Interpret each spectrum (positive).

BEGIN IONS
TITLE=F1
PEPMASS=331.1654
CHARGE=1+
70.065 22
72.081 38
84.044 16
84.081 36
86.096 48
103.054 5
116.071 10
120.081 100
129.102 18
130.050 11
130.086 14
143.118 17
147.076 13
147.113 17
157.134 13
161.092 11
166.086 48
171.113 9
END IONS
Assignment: Ion formula probably C18H23N2O4+. A better scan would help confirm this. RT 37 s.
Ranked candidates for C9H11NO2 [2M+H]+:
Phenylalanine, NC(Cc1ccccc1)C(=O)O, p=0.30
not listed, p=0.70
Assigned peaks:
70.065 C4H8N+
72.081 C4H10N+
84.044 C4H6NO+
84.081 C5H10N+
86.096 C5H12N+
103.054 C8H7+
116.071 C5H10NO2+
120.081 C8H10N+
129.102 C6H13N2O+
130.050 C5H8NO3+
130.086 C6H12NO2+
143.118 C7H15N2O+
147.076 C5H11N2O3+
147.113 C6H15N2O2+
157.134 C8H17N2O+
161.092 C6H13N2O3+
166.086 C9H12NO2+
171.113 C8H15N2O2+

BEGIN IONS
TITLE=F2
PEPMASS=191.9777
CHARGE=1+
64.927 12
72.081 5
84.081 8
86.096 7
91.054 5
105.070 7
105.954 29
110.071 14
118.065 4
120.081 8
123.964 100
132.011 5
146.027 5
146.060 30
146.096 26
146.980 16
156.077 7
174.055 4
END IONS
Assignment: Formula: undetermined. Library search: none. RT 38 s.

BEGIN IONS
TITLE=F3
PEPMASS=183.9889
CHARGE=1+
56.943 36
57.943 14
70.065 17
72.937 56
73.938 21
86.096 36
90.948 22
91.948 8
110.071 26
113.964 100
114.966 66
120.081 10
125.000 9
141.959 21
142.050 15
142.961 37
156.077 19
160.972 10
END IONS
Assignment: Likely inorganic or metal-containing ion. RT 42 s.

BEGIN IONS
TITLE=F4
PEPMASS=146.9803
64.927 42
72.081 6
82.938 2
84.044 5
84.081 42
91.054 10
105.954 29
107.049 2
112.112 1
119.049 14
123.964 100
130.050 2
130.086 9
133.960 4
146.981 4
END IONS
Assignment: Likely inorganic or metal-containing ion. RT 54 s.

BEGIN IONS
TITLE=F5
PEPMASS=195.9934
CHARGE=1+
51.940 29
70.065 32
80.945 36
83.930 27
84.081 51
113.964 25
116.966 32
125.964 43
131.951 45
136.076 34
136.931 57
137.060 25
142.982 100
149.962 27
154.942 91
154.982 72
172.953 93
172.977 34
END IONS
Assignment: Likely inorganic or metal-containing ion. RT 62 s.

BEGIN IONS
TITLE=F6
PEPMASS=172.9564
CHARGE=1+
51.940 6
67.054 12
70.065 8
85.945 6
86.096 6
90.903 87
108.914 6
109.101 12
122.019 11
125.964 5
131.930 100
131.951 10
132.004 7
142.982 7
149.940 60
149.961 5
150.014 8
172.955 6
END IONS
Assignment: Likely inorganic or metal-containing ion. RT 82 s.

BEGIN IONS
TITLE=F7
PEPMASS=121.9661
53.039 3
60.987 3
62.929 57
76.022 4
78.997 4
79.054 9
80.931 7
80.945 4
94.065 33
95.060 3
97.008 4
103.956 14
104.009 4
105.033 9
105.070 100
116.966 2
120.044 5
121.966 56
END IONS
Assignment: Losses from the precursor: H2O to 103.956. Formula: undetermined. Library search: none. RT 87 s.

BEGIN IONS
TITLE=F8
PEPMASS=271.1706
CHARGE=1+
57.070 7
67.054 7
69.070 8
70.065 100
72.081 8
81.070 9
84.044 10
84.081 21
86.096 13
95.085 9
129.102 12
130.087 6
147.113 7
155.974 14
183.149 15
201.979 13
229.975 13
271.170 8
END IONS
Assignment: Low-mass fragments fit 95.085 C7H11+, 81.070 C6H9+, 70.065 C4H8N+, 69.070 C5H9+, 67.054 C5H7+, 57.070 C4H9+. Formula: undetermined. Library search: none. RT 98 s.

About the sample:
Mass spectrometer: Q Exactive
Run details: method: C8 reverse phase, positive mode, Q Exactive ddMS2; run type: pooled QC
Title: Mice GIMap Small-Intestine Positive
Accession: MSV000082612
